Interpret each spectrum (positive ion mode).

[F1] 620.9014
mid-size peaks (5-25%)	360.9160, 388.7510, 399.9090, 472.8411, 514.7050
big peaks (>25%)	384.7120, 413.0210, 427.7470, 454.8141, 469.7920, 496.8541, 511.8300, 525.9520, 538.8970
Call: Likely inorganic or metal-containing ion. Eluted at 42.4 min.

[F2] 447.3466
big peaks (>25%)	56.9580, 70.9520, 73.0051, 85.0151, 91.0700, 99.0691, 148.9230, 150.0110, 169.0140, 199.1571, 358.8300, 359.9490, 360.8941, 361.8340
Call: Best ion formula, uncertain: C28H47O4+. Much of the strong signal is not assigned to this ion. Eluted at 42.3 min.

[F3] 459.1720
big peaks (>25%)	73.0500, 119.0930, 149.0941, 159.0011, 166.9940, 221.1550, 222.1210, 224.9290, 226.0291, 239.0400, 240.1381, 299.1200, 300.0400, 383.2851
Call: No formula scored well. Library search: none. Eluted at 42.4 min.

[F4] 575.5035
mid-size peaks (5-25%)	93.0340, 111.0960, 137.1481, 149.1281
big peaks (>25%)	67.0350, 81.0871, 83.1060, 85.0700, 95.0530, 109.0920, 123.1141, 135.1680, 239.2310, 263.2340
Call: The ion is C37H67O4+. A better scan would help confirm this. Eluted at 42.4 min.

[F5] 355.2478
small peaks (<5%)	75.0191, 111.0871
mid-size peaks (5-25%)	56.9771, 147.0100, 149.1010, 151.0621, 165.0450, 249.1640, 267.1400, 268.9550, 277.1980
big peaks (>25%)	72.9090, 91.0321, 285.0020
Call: Likely siloxane background ion. A better scan would help confirm this. Eluted at 42.4 min.

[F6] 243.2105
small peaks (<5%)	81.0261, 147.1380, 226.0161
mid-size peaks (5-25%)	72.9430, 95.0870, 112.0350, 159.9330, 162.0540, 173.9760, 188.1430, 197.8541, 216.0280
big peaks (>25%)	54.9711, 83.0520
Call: Best ion formula, uncertain: C18H27+. A better scan would help confirm this. Much of the strong signal is not assigned to this ion. Eluted at 42.4 min.

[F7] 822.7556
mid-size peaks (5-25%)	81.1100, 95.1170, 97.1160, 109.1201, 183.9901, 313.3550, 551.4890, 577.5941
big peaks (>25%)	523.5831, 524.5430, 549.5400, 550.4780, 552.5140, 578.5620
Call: Best ion formula, uncertain: C51H100NO6+. Eluted at 42.4 min.

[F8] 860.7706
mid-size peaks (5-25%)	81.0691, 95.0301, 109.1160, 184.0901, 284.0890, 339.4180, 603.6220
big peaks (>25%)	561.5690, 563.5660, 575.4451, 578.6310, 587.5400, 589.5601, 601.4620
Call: Best ion formula, uncertain: C54H102NO6+. Eluted at 42.3 min.

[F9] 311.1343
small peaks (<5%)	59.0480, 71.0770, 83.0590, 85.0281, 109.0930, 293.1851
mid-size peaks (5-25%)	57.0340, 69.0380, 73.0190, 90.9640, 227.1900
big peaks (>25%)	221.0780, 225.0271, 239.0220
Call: Likely siloxane background ion. A better scan would help confirm this. Eluted at 42.4 min.

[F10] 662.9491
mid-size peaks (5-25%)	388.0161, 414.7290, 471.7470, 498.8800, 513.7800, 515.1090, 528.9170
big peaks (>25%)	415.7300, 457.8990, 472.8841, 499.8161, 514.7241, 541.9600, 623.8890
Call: Likely inorganic or metal-containing ion. Eluted at 42.4 min.

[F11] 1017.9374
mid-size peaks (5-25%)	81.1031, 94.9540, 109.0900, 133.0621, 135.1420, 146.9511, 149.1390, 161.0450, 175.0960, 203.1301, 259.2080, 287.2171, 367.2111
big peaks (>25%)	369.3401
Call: No formula scored well. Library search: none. Eluted at 42.4 min.

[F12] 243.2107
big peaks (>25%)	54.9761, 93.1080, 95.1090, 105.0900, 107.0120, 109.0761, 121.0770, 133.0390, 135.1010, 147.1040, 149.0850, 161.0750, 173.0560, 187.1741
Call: Best ion formula, uncertain: C18H27+. A better scan would help confirm this. Much of the strong signal is not assigned to this ion. Eluted at 42.4 min.

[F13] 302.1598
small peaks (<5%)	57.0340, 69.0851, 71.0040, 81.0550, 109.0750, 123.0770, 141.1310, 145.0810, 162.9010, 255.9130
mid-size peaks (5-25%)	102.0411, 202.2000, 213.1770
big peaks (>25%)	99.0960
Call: The ion is C14H24NO6+. A better scan would help confirm this. Much of the strong signal is not assigned to this ion. Eluted at 42.4 min.

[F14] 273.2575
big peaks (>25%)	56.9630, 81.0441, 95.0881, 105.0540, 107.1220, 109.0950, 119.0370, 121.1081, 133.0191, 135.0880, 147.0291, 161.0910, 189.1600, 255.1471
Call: No formula scored well. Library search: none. Eluted at 42.4 min.

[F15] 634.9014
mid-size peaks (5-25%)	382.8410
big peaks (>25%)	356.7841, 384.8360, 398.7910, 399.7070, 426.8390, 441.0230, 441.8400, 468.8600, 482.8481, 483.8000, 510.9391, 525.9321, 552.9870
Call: Likely inorganic or metal-containing ion. Eluted at 42.4 min.

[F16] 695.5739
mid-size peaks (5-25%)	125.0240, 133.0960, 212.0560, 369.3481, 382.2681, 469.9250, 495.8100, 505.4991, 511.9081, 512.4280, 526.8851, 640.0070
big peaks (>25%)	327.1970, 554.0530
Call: Best ion formula, uncertain: C47H76NaO2+. Another ion of the same compound would help confirm this. Eluted at 42.3 min.

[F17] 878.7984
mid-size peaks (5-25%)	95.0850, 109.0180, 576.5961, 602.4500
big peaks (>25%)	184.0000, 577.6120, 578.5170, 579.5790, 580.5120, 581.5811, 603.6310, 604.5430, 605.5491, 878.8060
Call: No formula scored well. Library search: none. Eluted at 42.4 min.

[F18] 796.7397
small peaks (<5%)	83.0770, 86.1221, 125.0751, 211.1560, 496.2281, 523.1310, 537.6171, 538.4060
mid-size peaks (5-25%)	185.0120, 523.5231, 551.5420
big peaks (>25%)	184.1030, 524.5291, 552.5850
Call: Best ion formula, uncertain: C49H98NO6+. Much of the strong signal is not assigned to this ion. Eluted at 42.4 min.

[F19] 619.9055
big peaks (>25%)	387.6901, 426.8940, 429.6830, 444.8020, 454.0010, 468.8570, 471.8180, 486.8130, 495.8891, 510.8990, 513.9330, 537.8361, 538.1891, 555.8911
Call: Likely inorganic or metal-containing ion. Eluted at 42.4 min.

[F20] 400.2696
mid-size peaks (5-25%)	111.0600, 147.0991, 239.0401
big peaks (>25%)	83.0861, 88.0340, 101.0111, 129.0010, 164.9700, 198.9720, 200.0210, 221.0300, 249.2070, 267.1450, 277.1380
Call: Best ion formula, uncertain: C21H38NO6+. Much of the strong signal is not assigned to this ion. Eluted at 42.4 min.

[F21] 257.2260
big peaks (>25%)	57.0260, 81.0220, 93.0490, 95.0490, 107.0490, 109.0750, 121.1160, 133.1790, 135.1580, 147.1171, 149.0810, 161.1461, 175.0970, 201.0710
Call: No formula scored well. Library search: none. Eluted at 42.4 min.

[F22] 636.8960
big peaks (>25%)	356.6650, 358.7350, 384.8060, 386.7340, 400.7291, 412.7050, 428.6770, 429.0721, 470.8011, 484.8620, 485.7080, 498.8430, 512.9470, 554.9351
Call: Likely inorganic or metal-containing ion. Eluted at 42.4 min.

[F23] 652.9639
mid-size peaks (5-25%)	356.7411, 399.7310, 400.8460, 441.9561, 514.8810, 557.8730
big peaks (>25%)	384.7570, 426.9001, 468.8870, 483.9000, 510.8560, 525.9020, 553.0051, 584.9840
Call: Likely inorganic or metal-containing ion. Eluted at 42.4 min.

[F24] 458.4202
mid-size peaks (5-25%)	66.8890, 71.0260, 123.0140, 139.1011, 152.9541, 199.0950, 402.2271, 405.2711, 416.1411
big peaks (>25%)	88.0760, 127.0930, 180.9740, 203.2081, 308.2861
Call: Best ion formula, uncertain: C27H56NO4+. Much of the strong signal is not assigned to this ion. Eluted at 42.4 min.

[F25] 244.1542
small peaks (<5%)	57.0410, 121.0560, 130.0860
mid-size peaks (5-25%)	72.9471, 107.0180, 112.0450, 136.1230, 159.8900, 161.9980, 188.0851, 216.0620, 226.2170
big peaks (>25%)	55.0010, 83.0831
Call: Best ion formula, uncertain: C12H22NO4+. Much of the strong signal is not assigned to this ion. Eluted at 42.4 min.

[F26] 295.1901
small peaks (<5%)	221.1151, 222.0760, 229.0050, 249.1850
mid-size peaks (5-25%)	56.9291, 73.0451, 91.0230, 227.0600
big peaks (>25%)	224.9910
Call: Likely siloxane background ion. A better scan would help confirm this. Eluted at 42.4 min.

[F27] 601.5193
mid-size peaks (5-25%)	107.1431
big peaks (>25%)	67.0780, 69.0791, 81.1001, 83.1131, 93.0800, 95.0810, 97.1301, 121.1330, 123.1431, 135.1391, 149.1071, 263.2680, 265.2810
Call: Best ion formula, uncertain: C39H69O4+. A better scan would help confirm this. Much of the strong signal is not assigned to this ion. Eluted at 42.4 min.

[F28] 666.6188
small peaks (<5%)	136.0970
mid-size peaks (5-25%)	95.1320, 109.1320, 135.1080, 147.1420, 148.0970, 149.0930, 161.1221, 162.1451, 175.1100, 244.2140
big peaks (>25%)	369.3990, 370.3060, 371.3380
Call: The ion is C45H80NO2+. A better scan would help confirm this. Much of the strong signal is not assigned to this ion. Eluted at 42.3 min.

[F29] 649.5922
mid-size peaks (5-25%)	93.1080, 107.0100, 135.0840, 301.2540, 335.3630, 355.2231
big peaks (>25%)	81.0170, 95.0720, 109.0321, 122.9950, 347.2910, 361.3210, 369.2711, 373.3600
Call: The ion is C45H77O2+. A better scan would help confirm this. Much of the strong signal is not assigned to this ion. Eluted at 42.3 min.

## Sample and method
Species: Homo sapiens
Acquired on: Orbitrap Eclipse
Preparation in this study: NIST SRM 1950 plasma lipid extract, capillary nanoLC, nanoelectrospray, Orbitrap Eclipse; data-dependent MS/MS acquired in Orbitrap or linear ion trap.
This injection: method: MS/MS in quadrupole linear ion trap; material: plasma (NIST SRM 1950 reference material)
Study: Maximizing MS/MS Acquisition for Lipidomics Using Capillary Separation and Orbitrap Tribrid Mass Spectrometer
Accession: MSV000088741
